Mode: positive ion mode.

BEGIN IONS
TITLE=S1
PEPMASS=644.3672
69.0342 8 C4H5O+
73.0291 13 C3H5O2+
87.0446 16 C4H7O2+
89.0602 100 C4H9O2+
90.0635 5
105.0338 42 C7H5O+
106.0521 7
113.0599 86 C6H9O2+
114.0633 5
133.0859 33
135.0804 13 C9H11O+
151.1115 6 C10H15O+
153.0905 5
167.0702 12 C9H11O3+
169.1009 7 C13H13+
173.0596 17
199.0753 4
209.1326 5 C16H17+
211.1480 10 C16H19+
227.1429 10 C16H19O+
237.1273 10 C17H17O+
255.1375 72
256.1408 12
273.1486 6
283.1325 5
301.1432 14
327.1598 4
345.1692 11
END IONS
Tentative composition C28H50N7O10+. The call may need more than this one scan. Eluted at 12.6 min.

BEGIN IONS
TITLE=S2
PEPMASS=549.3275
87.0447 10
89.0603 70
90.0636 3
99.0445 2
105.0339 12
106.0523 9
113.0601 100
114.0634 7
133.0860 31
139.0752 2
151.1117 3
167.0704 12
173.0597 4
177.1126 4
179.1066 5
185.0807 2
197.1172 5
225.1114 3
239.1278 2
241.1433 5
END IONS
Low-mass fragments fit 89.0603 C4H9O2+, 87.0447 C4H7O2+. Formula candidates: C27H49O11+ 0.36. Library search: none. Eluted at 12.7 min.

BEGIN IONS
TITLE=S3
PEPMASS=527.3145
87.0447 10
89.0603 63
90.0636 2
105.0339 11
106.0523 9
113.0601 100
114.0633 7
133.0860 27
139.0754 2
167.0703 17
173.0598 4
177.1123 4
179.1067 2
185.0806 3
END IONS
Low-mass fragments fit 89.0603 C4H9O2+, 87.0447 C4H7O2+. No confident formula. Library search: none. Eluted at 12.8 min.

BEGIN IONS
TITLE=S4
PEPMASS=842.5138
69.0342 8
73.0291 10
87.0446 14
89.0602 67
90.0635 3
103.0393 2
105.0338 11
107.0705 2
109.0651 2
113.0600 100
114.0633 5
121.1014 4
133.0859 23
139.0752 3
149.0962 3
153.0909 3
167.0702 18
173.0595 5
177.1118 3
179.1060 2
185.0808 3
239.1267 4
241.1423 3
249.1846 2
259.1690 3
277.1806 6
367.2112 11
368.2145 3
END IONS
Low-mass fragments fit 89.0602 C4H9O2+, 87.0446 C4H7O2+, 73.0291 C3H5O2+. No confident formula. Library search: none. Eluted at 12.6 min.

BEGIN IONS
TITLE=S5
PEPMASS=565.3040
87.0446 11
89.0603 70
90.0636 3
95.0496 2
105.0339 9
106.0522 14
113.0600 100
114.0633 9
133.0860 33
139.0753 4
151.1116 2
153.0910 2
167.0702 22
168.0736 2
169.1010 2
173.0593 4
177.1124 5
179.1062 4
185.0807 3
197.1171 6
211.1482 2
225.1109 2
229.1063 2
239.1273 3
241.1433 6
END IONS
Low-mass fragments fit 89.0603 C4H9O2+, 87.0446 C4H7O2+. No confident formula. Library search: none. Eluted at 12.7 min.

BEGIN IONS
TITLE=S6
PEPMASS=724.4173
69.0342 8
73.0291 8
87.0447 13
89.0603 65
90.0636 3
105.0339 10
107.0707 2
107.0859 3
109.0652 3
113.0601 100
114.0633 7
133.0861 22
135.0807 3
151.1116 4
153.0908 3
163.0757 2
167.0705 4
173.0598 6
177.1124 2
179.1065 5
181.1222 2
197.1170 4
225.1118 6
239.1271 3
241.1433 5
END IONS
Low-mass fragments fit 89.0603 C4H9O2+, 87.0447 C4H7O2+, 73.0291 C3H5O2+. No confident formula. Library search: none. Eluted at 12.7 min.

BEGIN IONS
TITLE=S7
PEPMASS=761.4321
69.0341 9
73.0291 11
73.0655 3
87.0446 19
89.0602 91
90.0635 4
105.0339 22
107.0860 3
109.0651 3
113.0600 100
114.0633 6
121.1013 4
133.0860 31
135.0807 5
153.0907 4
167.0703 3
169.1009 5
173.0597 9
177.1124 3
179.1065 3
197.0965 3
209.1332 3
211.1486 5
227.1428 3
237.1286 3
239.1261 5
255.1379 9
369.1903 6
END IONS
Low-mass fragments fit 89.0602 C4H9O2+, 87.0446 C4H7O2+, 73.0291 C3H5O2+. No confident formula. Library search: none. Eluted at 12.6 min.

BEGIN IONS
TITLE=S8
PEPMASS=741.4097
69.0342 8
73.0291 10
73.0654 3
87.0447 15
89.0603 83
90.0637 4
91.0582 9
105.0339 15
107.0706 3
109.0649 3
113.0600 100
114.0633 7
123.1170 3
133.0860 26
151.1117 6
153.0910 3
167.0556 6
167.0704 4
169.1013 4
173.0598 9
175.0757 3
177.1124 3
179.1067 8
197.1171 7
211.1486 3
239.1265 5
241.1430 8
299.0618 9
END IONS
Low-mass fragments fit 89.0603 C4H9O2+, 87.0447 C4H7O2+, 73.0291 C3H5O2+. Formula candidates: C38H61O14+ 0.12; C31H65O19+ 0.09. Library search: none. Eluted at 12.6 min.

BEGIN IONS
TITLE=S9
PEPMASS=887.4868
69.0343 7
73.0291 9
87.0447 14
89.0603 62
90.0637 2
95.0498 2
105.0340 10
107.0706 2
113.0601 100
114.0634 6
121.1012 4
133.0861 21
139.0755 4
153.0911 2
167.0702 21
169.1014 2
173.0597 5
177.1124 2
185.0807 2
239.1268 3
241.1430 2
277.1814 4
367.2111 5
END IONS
Low-mass fragments fit 89.0603 C4H9O2+, 87.0447 C4H7O2+, 73.0291 C3H5O2+. No confident formula. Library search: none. Eluted at 12.5 min.

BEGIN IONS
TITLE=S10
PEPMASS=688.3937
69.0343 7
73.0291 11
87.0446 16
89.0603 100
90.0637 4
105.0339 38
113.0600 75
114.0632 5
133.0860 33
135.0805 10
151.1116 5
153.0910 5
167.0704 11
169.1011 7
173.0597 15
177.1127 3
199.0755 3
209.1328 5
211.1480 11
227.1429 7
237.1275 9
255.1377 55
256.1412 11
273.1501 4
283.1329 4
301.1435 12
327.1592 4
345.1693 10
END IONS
Low-mass fragments fit 89.0603 C4H9O2+, 87.0446 C4H7O2+, 73.0291 C3H5O2+. Formula candidates: C34H58NO13+ 0.09. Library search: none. Eluted at 12.7 min.

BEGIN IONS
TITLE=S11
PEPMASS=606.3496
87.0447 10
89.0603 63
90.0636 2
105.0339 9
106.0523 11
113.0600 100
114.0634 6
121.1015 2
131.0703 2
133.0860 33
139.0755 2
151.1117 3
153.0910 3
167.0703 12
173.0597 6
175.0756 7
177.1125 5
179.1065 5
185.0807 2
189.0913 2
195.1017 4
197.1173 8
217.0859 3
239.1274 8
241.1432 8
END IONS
Low-mass fragments fit 89.0603 C4H9O2+, 87.0447 C4H7O2+. Formula candidates: C29H52NO12+ 0.31. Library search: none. Eluted at 12.6 min.

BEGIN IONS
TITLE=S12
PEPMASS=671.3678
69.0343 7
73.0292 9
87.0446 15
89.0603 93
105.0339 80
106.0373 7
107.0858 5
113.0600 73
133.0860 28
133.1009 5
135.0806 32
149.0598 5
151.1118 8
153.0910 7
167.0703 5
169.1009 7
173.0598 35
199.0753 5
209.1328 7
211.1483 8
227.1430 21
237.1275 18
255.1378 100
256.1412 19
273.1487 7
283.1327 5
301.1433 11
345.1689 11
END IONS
Low-mass fragments fit 89.0603 C4H9O2+, 87.0446 C4H7O2+, 73.0292 C3H5O2+. No confident formula. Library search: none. Eluted at 12.7 min.

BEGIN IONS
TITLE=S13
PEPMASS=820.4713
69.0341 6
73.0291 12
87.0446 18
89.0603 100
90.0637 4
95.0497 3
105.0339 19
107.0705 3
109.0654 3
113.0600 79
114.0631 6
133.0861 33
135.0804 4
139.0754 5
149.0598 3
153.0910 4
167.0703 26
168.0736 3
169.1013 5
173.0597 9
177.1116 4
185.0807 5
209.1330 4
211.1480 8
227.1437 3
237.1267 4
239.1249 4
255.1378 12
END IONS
Low-mass fragments fit 89.0603 C4H9O2+, 87.0446 C4H7O2+, 73.0291 C3H5O2+. No confident formula. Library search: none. Eluted at 12.7 min.

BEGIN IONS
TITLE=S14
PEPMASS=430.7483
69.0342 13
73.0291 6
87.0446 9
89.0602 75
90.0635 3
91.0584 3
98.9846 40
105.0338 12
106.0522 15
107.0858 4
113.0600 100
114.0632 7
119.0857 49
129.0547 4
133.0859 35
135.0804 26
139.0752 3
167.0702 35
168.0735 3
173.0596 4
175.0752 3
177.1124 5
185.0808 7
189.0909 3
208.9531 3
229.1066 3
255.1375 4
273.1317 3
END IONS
Low-mass fragments fit 89.0602 C4H9O2+, 87.0446 C4H7O2+, 73.0291 C3H5O2+. No confident formula. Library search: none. Eluted at 12.8 min.

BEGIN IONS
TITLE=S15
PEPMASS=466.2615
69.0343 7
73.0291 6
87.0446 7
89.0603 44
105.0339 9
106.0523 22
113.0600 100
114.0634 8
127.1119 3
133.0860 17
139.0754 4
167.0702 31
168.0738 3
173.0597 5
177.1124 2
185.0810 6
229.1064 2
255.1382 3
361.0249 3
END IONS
Low-mass fragments fit 89.0603 C4H9O2+, 87.0446 C4H7O2+, 73.0291 C3H5O2+. No confident formula. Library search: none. Eluted at 12.8 min.

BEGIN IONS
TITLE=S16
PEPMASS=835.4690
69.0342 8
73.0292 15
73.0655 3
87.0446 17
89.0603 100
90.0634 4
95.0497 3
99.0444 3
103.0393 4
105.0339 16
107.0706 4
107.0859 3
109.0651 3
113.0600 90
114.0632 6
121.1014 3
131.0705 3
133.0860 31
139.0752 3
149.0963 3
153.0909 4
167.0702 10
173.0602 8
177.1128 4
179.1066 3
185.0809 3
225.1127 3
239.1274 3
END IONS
Low-mass fragments fit 89.0603 C4H9O2+, 87.0446 C4H7O2+, 73.0292 C3H5O2+. No confident formula. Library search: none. Eluted at 12.6 min.

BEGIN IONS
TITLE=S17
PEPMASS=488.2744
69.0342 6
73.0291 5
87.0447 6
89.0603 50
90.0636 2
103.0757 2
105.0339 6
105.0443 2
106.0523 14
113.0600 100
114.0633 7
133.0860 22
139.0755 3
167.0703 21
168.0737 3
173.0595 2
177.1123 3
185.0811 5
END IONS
Low-mass fragments fit 89.0603 C4H9O2+, 87.0447 C4H7O2+. No confident formula. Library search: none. Eluted at 12.5 min.

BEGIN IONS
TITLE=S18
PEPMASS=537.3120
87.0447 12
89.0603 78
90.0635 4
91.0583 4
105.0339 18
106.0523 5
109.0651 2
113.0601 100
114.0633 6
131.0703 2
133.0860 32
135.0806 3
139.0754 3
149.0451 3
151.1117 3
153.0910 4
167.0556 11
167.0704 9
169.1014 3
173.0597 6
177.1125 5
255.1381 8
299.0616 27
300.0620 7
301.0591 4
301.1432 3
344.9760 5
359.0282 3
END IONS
Reads as siloxane background ion. A better scan would help confirm this. Eluted at 12.6 min.

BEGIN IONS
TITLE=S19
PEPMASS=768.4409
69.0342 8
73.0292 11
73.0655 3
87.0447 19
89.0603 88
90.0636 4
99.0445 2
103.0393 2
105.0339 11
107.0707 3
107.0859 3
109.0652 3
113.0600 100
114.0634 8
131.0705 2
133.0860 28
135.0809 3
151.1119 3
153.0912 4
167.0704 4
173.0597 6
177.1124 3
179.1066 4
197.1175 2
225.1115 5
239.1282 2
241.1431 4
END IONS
Low-mass fragments fit 89.0603 C4H9O2+, 87.0447 C4H7O2+, 73.0292 C3H5O2+. No confident formula. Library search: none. Eluted at 12.6 min.

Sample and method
Species: Theonella swinhoei
Mass spectrometer: Q Exactive
Strain: yellow chemotype
Data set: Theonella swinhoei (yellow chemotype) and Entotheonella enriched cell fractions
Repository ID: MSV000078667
